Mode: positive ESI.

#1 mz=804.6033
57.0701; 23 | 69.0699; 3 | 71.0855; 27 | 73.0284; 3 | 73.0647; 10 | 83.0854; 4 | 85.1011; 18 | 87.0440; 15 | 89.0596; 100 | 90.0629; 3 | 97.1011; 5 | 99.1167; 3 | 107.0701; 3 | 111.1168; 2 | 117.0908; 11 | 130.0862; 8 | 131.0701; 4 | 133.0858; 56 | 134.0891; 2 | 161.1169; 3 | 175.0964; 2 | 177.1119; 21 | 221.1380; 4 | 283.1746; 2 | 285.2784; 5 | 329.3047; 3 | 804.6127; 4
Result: Tentatively CCCCCCCCCCCCCCOCCOCCOCCOCCOCCOCCOCCOCCOCCOCCOCCOCCOCCO or a related isomer (C40H82O14, [M+NH4]+). Confidence 0.51. Eluted at 7.9 min.
Peak formulas, by exact mass: 57.0701: C4H9+ | 71.0855: C5H11+ | 73.0647: C4H9O+ | 85.1011: C6H13+ | 87.0440: C4H7O2+ | 89.0596: C4H9O2+ | 97.1011: C7H13+ | 117.0908: C6H13O2+ | 131.0701: C6H11O3+ | 133.0858: C6H13O3+ | 177.1119: C8H17O4+ | 221.1380: C10H21O5+ | 285.2784: C18H37O2+ | 804.6127: C40H86NO14+ (precursor)
Candidates for C40H82O14 [M+NH4]+, with the chance of each: CCCCCCCCCCCCCCOCCOCCOCCOCCOCCOCCOCCOCCOCCOCCOCCOCCOCCO, p=0.51 | none of these, p=0.49

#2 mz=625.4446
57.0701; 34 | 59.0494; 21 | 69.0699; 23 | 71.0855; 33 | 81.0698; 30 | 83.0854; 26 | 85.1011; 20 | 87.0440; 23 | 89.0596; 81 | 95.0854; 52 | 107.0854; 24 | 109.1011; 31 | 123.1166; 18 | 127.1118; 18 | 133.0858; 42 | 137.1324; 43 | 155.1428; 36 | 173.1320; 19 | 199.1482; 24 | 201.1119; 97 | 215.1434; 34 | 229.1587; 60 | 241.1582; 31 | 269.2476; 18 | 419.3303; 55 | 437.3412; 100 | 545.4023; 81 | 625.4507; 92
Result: Low-mass fragments fit 173.1320 C13H17+, 155.1428 C10H19O+, 137.1324 C10H17+, 133.0858 C6H13O3+, 127.1118 C8H15O+, 123.1166 C9H15+, 109.1011 C8H13+, 107.0854 C8H11+, 95.0854 C7H11+, 89.0596 C4H9O2+, 87.0440 C4H7O2+, 85.1011 C6H13+, 83.0854 C6H11+, 81.0698 C6H9+, 71.0855 C5H11+, 69.0699 C5H9+, 59.0494 C3H7O+, 57.0701 C4H9+. Eluted at 7.9 min.

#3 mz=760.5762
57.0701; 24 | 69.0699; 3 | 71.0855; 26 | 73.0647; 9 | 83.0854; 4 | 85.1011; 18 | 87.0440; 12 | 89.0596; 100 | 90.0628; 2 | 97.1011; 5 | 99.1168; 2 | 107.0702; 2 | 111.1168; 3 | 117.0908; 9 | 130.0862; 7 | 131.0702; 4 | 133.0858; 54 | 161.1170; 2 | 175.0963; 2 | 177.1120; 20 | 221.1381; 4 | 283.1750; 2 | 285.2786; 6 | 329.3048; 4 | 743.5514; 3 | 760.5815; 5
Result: Tentatively CCCCCCCCCCCCCCOCCOCCOCCOCCOCCOCCOCCOCCOCCOCCOCCOCCO or a related isomer (C38H78O13, [M+NH4]+). Likely class: Organooxygen compounds. Confidence 0.53. Eluted at 7.9 min.
Peak formulas, by exact mass: 57.0701: C4H9+ | 71.0855: C5H11+ | 73.0647: C4H9O+ | 83.0854: C6H11+ | 85.1011: C6H13+ | 87.0440: C4H7O2+ | 89.0596: C4H9O2+ | 97.1011: C7H13+ | 117.0908: C6H13O2+ | 133.0858: C6H13O3+ | 177.1120: C8H17O4+ | 221.1381: C10H21O5+ | 285.2786: C18H37O2+ | 760.5815: C38H82NO13+ (precursor)
Candidates for C38H78O13 [M+NH4]+, with the chance of each: CCCCCCCCCCCCCCOCCOCCOCCOCCOCCOCCOCCOCCOCCOCCOCCOCCO, p=0.53 | none of these, p=0.47

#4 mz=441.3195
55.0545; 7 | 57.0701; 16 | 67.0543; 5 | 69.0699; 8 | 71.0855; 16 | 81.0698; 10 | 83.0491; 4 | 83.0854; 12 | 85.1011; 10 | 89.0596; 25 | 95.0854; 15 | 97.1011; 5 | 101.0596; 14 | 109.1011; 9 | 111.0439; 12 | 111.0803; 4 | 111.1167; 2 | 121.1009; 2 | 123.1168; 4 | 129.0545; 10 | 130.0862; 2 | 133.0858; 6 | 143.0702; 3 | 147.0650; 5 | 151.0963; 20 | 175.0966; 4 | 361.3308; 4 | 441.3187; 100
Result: Ion formula probably C25H45O6+. May be an in-source fragment. Confidence 0.65. Eluted at 8.0 min.
Peak formulas, by exact mass: 55.0545: C4H7+ | 57.0701: C4H9+ | 67.0543: C5H7+ | 69.0699: C5H9+ | 71.0855: C5H11+ | 81.0698: C6H9+ | 83.0491: C5H7O+ | 83.0854: C6H11+ | 85.1011: C6H13+ | 95.0854: C7H11+ | 97.1011: C7H13+ | 101.0596: C5H9O2+ | 109.1011: C8H13+ | 111.0439: C6H7O2+ | 111.0803: C7H11O+ | 111.1167: C8H15+ | 121.1009: C9H13+ | 123.1168: C9H15+ | 129.0545: C6H9O3+ | 143.0702: C7H11O3+ | 147.0650: C6H11O4+ | 151.0963: C6H15O4+ | 175.0966: C8H15O4+ | 441.3187: C25H45O6+ (precursor)

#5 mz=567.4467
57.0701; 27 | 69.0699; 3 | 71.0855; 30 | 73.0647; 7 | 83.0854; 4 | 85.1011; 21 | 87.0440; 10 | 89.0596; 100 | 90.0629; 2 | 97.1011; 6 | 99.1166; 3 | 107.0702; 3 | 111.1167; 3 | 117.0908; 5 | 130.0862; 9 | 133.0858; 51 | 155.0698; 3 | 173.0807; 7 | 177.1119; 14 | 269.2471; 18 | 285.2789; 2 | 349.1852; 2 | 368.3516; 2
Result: Tentatively CCCCCCCCCCCCCCOCCOCCOCCOCCOCCOCCOCCOCCO or a related isomer (C30H62O9, [M+H]+). Likely class: Organooxygen compounds. Confidence 0.50. Eluted at 8.0 min.
Peak formulas, by exact mass: 57.0701: C4H9+ | 71.0855: C5H11+ | 73.0647: C4H9O+ | 83.0854: C6H11+ | 85.1011: C6H13+ | 87.0440: C4H7O2+ | 89.0596: C4H9O2+ | 97.1011: C7H13+ | 117.0908: C6H13O2+ | 133.0858: C6H13O3+ | 173.0807: C8H13O4+ | 177.1119: C8H17O4+ | 269.2471: C17H33O2+
Candidates for C30H62O9 [M+H]+, with the chance of each: CCCCCCCCCCCCCCOCCOCCOCCOCCOCCOCCOCCOCCO, p=0.50 | none of these, p=0.50

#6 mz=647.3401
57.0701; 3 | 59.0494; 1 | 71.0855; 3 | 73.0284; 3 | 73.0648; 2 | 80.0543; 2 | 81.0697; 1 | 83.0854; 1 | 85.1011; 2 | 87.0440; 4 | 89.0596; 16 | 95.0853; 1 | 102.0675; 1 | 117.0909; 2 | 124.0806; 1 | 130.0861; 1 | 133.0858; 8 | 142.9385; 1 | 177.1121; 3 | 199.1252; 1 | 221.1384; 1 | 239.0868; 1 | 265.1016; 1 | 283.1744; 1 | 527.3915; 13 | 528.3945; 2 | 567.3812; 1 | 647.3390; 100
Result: Low-mass fragments fit 133.0858 C6H13O3+, 130.0861 C6H12NO2+, 117.0909 C6H13O2+, 95.0853 C7H11+, 89.0596 C4H9O2+, 87.0440 C4H7O2+, 85.1011 C6H13+, 83.0854 C6H11+, 81.0697 C6H9+, 73.0648 C4H9O+, 73.0284 C3H5O2+, 71.0855 C5H11+, 59.0494 C3H7O+, 57.0701 C4H9+. Eluted at 7.8 min.

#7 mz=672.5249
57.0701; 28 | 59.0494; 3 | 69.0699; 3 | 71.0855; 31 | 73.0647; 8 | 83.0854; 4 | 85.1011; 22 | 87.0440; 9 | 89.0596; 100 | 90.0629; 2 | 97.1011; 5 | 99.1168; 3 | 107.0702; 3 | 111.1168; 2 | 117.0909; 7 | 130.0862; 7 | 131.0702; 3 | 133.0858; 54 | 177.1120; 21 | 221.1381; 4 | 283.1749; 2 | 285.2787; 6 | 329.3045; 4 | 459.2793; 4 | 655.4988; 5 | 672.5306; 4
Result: Tentatively CCCCCCCCCCCCCCOCCOCCOCCOCCOCCOCCOCCOCCOCCOCCO or a related isomer (C34H70O11, [M+NH4]+). Confidence 0.59. Eluted at 7.9 min.
Peak formulas, by exact mass: 57.0701: C4H9+ | 71.0855: C5H11+ | 73.0647: C4H9O+ | 85.1011: C6H13+ | 87.0440: C4H7O2+ | 89.0596: C4H9O2+ | 97.1011: C7H13+ | 117.0909: C6H13O2+ | 133.0858: C6H13O3+ | 177.1120: C8H17O4+ | 285.2787: C18H37O2+ | 655.4988: C34H71O11+ (loss of NH3) | 672.5306: C34H74NO11+ (precursor)
Candidates for C34H70O11 [M+NH4]+, with the chance of each: CCCCCCCCCCCCCCOCCOCCOCCOCCOCCOCCOCCOCCOCCOCCO, p=0.59 | none of these, p=0.41

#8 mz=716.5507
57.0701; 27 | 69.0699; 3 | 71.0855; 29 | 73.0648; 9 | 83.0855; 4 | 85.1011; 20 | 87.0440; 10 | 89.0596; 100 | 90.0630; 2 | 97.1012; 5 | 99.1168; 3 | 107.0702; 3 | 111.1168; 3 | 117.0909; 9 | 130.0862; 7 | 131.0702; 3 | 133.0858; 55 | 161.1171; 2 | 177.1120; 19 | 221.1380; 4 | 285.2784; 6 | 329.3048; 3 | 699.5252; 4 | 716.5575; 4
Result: Tentatively CCCCCCCCCCCCCCOCCOCCOCCOCCOCCOCCOCCOCCOCCOCCOCCO or a related isomer (C36H74O12, [M+NH4]+). Confidence 0.56. Eluted at 7.9 min.
Peak formulas, by exact mass: 57.0701: C4H9+ | 71.0855: C5H11+ | 73.0648: C4H9O+ | 85.1011: C6H13+ | 87.0440: C4H7O2+ | 89.0596: C4H9O2+ | 97.1012: C7H13+ | 117.0909: C6H13O2+ | 133.0858: C6H13O3+ | 177.1120: C8H17O4+ | 285.2784: C18H37O2+ | 716.5575: C36H78NO12+ (precursor)
Candidates for C36H74O12 [M+NH4]+, with the chance of each: CCCCCCCCCCCCCCOCCOCCOCCOCCOCCOCCOCCOCCOCCOCCOCCO, p=0.56 | none of these, p=0.44

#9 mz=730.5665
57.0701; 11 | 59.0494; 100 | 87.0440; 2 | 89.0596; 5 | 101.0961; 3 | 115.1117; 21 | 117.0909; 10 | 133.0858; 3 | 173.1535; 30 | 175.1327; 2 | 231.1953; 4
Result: Ion C37H80NO12+, likely [M+NH4]+ of C37H76O12; structure open. Confidence 0.80. Eluted at 7.8 min.
Peak formulas, by exact mass: 57.0701: C4H9+ | 59.0494: C3H7O+ | 89.0596: C4H9O2+ | 115.1117: C7H15O+ | 117.0909: C6H13O2+ | 173.1535: C10H21O2+
Candidates for C37H76O12 [M+NH4]+, with the chance of each: CCCCOCC(C)OCC(C)OCC(C)OCC(C)OCC(C)OCC(C)OCC(C)OCC(C)OCC(C)OCC(C)OCC(C)O, p=0.20 | CCCCOC(C)COC(C)COC(C)COC(C)COC(C)COC(C)COC(C)COC(C)COC(C)COC(C)COC(C)CO, p=0.11 | none of these, p=0.69

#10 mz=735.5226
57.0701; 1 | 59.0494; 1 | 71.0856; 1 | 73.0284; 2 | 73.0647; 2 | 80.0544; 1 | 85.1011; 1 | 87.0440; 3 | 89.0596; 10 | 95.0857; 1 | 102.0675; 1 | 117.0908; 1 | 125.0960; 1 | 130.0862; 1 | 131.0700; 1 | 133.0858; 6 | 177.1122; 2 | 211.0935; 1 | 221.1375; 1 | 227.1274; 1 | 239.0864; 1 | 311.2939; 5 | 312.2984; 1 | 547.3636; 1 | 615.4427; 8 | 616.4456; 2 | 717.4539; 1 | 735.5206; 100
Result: Ion C37H76NaO12+, likely [M+Na]+ of C37H76O12; structure open. Confidence 0.74. Eluted at 7.8 min.
Peak formulas, by exact mass: 57.0701: C4H9+ | 59.0494: C3H7O+ | 71.0856: C5H11+ | 73.0284: C3H5O2+ | 73.0647: C4H9O+ | 85.1011: C6H13+ | 87.0440: C4H7O2+ | 89.0596: C4H9O2+ | 95.0857: C7H11+ | 117.0908: C6H13O2+ | 125.0960: C8H13O+ | 131.0700: C6H11O3+ | 133.0858: C6H13O3+ | 177.1122: C8H17O4+ | 221.1375: C10H21O5+ | 227.1274: C12H19O4+ | 311.2939: C20H39O2+ | 615.4427: C32H64NaO9+ | 735.5206: C37H76NaO12+ (precursor)
Candidates for C37H76O12 [M+Na]+, with the chance of each: CCCCCCCCCCCCCCCOCCOCCOCCOCCOCCOCCOCCOCCOCCOCCOCCO, p=0.26 | none of these, p=0.74

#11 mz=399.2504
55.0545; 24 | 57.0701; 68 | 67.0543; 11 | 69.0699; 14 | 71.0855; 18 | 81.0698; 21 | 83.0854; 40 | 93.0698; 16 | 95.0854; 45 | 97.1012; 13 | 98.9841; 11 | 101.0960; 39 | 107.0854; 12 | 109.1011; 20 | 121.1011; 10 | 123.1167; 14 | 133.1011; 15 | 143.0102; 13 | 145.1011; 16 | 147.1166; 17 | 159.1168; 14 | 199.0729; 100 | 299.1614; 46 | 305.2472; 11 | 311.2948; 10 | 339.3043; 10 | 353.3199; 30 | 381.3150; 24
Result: [M+H]+ of C18H39O7P; best candidate, uncertain: Tri(butoxyethyl)phosphate, CCCCOCCOP(=O)(OCCOCCCC)OCCOCCCC. Confidence 0.66. Eluted at 7.9 min.
Peak formulas, by exact mass: 55.0545: C4H7+ | 57.0701: C4H9+ | 67.0543: C5H7+ | 69.0699: C5H9+ | 71.0855: C5H11+ | 81.0698: C6H9+ | 83.0854: C6H11+ | 93.0698: C7H9+ | 95.0854: C7H11+ | 97.1012: C7H13+ | 98.9841: H4O4P+ | 101.0960: C6H13O+ | 107.0854: C8H11+ | 109.1011: C8H13+ | 121.1011: C9H13+ | 123.1167: C9H15+ | 133.1011: C10H13+ | 143.0102: C2H8O5P+ | 145.1011: C11H13+ | 147.1166: C11H15+ | 159.1168: C12H15+ | 199.0729: C6H16O5P+ | 299.1614: C12H28O6P+
Candidates for C18H39O7P [M+H]+, with the chance of each: Tri(butoxyethyl)phosphate, CCCCOCCOP(=O)(OCCOCCCC)OCCOCCCC, p=0.66 | tris[2-(2-methylpropoxy)ethyl] phosphate, CC(C)COCCOP(=O)(OCCOCC(C)C)OCCOCC(C)C, p=0.03 | tris(2-butan-2-yloxyethyl) phosphate, CCC(C)OCCOP(=O)(OCCOC(C)CC)OCCOC(C)CC, p=0.03 | none of these, p=0.28

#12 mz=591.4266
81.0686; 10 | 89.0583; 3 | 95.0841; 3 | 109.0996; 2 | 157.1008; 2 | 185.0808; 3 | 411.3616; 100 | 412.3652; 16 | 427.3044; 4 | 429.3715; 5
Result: Ion C35H59O7+, likely [M+H]+ of C35H58O7; structure open. This scan alone may not settle the call. Confidence 0.77. Eluted at 7.9 min.
Peak formulas, by exact mass: 411.3616: C29H47O+ | 427.3044: C24H43O6+ | 429.3715: C29H49O2+
Candidates for C35H58O7 [M+H]+, with the chance of each: CCC(CCC(C)C1CCC2C3C(=O)C=C4CC(OC5OC(CO)C(O)C(O)C5O)CCC4(C)C3CCC12C)C(C)C, p=0.35 | none of these, p=0.65

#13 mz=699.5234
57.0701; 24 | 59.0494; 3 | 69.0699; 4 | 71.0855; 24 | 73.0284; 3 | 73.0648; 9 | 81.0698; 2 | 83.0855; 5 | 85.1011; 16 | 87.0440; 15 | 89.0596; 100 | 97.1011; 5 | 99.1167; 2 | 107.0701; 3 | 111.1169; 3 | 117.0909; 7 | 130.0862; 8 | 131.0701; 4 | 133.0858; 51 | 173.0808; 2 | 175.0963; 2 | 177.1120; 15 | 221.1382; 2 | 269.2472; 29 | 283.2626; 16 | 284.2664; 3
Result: Tentatively CCCCCCCCCCCCCCOCCOCCOCCOCCOCCOCCOCCOCCOCCOCCOCCO or a related isomer (C36H74O12, [M+H]+). Likely class: Organooxygen compounds. Confidence 0.52. Eluted at 7.9 min.
Peak formulas, by exact mass: 57.0701: C4H9+ | 71.0855: C5H11+ | 73.0648: C4H9O+ | 83.0855: C6H11+ | 85.1011: C6H13+ | 87.0440: C4H7O2+ | 89.0596: C4H9O2+ | 97.1011: C7H13+ | 117.0909: C6H13O2+ | 133.0858: C6H13O3+ | 177.1120: C8H17O4+ | 269.2472: C17H33O2+ | 283.2626: C18H35O2+
Candidates for C36H74O12 [M+H]+, with the chance of each: CCCCCCCCCCCCCCOCCOCCOCCOCCOCCOCCOCCOCCOCCOCCOCCO, p=0.52 | CCCCCCCCCCCCOCCCCOCCOCCOCCOCCOCCOCCOCCOCCOCCOCCO, p=0.04 | none of these, p=0.44

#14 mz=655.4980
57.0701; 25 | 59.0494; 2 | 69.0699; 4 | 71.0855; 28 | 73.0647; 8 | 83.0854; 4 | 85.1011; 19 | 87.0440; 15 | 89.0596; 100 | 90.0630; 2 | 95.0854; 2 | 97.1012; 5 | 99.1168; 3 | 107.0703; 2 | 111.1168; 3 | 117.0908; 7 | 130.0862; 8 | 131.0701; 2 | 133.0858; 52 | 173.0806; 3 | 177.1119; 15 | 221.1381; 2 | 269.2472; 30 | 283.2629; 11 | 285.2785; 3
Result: Tentatively CCCCCCCCCCCCCCOCCOCCOCCOCCOCCOCCOCCOCCOCCOCCO or a related isomer (C34H70O11, [M+H]+). Likely class: Organooxygen compounds. Confidence 0.66. Eluted at 8.0 min.
Peak formulas, by exact mass: 57.0701: C4H9+ | 69.0699: C5H9+ | 71.0855: C5H11+ | 73.0647: C4H9O+ | 83.0854: C6H11+ | 85.1011: C6H13+ | 87.0440: C4H7O2+ | 89.0596: C4H9O2+ | 97.1012: C7H13+ | 117.0908: C6H13O2+ | 133.0858: C6H13O3+ | 177.1119: C8H17O4+ | 269.2472: C17H33O2+ | 283.2629: C18H35O2+
Candidates for C34H70O11 [M+H]+, with the chance of each: CCCCCCCCCCCCCCOCCOCCOCCOCCOCCOCCOCCOCCOCCOCCO, p=0.66 | none of these, p=0.34

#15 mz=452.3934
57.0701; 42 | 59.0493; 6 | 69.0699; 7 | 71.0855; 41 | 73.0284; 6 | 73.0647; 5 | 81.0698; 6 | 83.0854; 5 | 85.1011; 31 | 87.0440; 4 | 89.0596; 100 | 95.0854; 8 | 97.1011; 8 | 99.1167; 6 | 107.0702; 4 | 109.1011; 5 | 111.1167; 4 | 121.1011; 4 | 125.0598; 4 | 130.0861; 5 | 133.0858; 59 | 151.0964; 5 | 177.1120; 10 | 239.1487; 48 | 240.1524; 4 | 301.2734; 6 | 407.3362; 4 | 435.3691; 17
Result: Tentatively CCCCCCCCCCCCCCOCCOCCOCCOCCOCCO or a related isomer (C24H50O6, [M+NH4]+). Likely class: Organooxygen compounds. Confidence 0.54. Eluted at 8.0 min.
Peak formulas, by exact mass: 57.0701: C4H9+ | 59.0493: C3H7O+ | 69.0699: C5H9+ | 71.0855: C5H11+ | 73.0284: C3H5O2+ | 73.0647: C4H9O+ | 81.0698: C6H9+ | 83.0854: C6H11+ | 85.1011: C6H13+ | 95.0854: C7H11+ | 97.1011: C7H13+ | 99.1167: C7H15+ | 109.1011: C8H13+ | 111.1167: C8H15+ | 121.1011: C9H13+ | 151.0964: C6H15O4+ | 239.1487: C10H23O6+ | 435.3691: C24H51O6+ (loss of NH3)
Candidates for C24H50O6 [M+NH4]+, with the chance of each: CCCCCCCCCCCCCCOCCOCCOCCOCCOCCO, p=0.54 | none of these, p=0.46

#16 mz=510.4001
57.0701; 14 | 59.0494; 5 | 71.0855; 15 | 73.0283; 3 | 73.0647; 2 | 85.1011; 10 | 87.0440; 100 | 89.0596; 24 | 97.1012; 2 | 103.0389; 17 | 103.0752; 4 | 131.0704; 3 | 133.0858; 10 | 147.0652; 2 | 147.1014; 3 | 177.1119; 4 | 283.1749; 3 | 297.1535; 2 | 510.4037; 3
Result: Ion C26H56NO8+, likely [M+NH4]+ of C26H52O8; structure open. Confidence 0.73. Eluted at 8.0 min.
Peak formulas, by exact mass: 57.0701: C4H9+ | 59.0494: C3H7O+ | 71.0855: C5H11+ | 85.1011: C6H13+ | 87.0440: C4H7O2+ | 89.0596: C4H9O2+ | 103.0389: C4H7O3+ | 103.0752: C5H11O2+ | 133.0858: C6H13O3+ | 177.1119: C8H17O4+ | 510.4037: C26H56NO8+ (precursor)
Candidates for C26H52O8 [M+NH4]+, with the chance of each: CCCCCCCCCCCCCCOCCOCCOCCOCCOCCOCC(=O)O, p=0.26 | none of these, p=0.74

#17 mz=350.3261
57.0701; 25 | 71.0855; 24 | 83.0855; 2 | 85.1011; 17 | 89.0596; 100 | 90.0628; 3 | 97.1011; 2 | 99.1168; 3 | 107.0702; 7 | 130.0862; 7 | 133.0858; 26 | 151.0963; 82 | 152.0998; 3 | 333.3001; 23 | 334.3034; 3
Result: Tentatively 2-[2-(2-tridecoxyethoxy)ethoxy]ethanol, CCCCCCCCCCCCCOCCOCCOCCO or a related isomer (C19H40O4, [M+NH4]+). Confidence 0.59. Eluted at 7.8 min.
Peak formulas, by exact mass: 57.0701: C4H9+ | 71.0855: C5H11+ | 85.1011: C6H13+ | 107.0702: C4H11O3+ | 151.0963: C6H15O4+ | 333.3001: C19H41O4+ (loss of NH3)
Candidates for C19H40O4 [M+NH4]+, with the chance of each: 2-[2-(2-tridecoxyethoxy)ethoxy]ethanol, CCCCCCCCCCCCCOCCOCCOCCO, p=0.59 | 2-[2-[2-(11-methyldodecoxy)ethoxy]ethoxy]ethanol, CC(C)CCCCCCCCCCOCCOCCOCCO, p=0.07 | none of these, p=0.34

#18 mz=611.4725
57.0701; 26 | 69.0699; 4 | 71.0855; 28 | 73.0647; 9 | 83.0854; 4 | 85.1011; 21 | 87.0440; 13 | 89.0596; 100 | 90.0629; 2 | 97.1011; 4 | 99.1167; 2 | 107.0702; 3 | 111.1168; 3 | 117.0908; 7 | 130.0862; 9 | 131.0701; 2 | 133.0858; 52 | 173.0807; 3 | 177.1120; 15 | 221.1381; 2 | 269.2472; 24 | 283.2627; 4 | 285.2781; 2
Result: Tentatively CCCCCCCCCCCCCCOCCOCCOCCOCCOCCOCCOCCOCCOCCO or a related isomer (C32H66O10, [M+H]+). Likely class: Organooxygen compounds. Confidence 0.54. Eluted at 8.0 min.
Peak formulas, by exact mass: 57.0701: C4H9+ | 71.0855: C5H11+ | 73.0647: C4H9O+ | 83.0854: C6H11+ | 85.1011: C6H13+ | 87.0440: C4H7O2+ | 89.0596: C4H9O2+ | 97.1011: C7H13+ | 117.0908: C6H13O2+ | 133.0858: C6H13O3+ | 177.1120: C8H17O4+ | 269.2472: C17H33O2+ | 283.2627: C18H35O2+
Candidates for C32H66O10 [M+H]+, with the chance of each: CCCCCCCCCCCCCCOCCOCCOCCOCCOCCOCCOCCOCCOCCO, p=0.54 | none of these, p=0.46

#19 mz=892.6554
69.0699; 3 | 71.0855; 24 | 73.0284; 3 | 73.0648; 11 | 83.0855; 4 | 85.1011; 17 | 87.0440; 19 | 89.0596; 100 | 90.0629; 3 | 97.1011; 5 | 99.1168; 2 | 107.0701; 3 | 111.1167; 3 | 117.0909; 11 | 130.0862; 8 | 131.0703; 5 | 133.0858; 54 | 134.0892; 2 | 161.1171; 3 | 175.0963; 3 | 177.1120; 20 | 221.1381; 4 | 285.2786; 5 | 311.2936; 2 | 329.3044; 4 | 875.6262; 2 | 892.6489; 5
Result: Tentatively CCCCCCCCCCCCCCOCCOCCOCCOCCOCCOCCOCCOCCOCCOCCOCCOCCOCCOCCOCCO or a related isomer (C44H90O16, [M+NH4]+). Confidence 0.52. Eluted at 7.9 min.
Peak formulas, by exact mass: 71.0855: C5H11+ | 73.0648: C4H9O+ | 83.0855: C6H11+ | 85.1011: C6H13+ | 87.0440: C4H7O2+ | 89.0596: C4H9O2+ | 97.1011: C7H13+ | 117.0909: C6H13O2+ | 131.0703: C6H11O3+ | 133.0858: C6H13O3+ | 177.1120: C8H17O4+ | 285.2786: C18H37O2+ | 892.6489: C44H94NO16+ (precursor)
Candidates for C44H90O16 [M+NH4]+, with the chance of each: CCCCCCCCCCCCCCOCCOCCOCCOCCOCCOCCOCCOCCOCCOCCOCCOCCOCCOCCOCCO, p=0.33 | none of these, p=0.67

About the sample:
Source given for the study: built environment
Instrument: Q Exactive
Sample: surface location: couch_Rarmrest; setting: office building; extract: 50% ethanol; material: cloth surface swab; method: C18 positive ESI Q Exactive Plus
Project: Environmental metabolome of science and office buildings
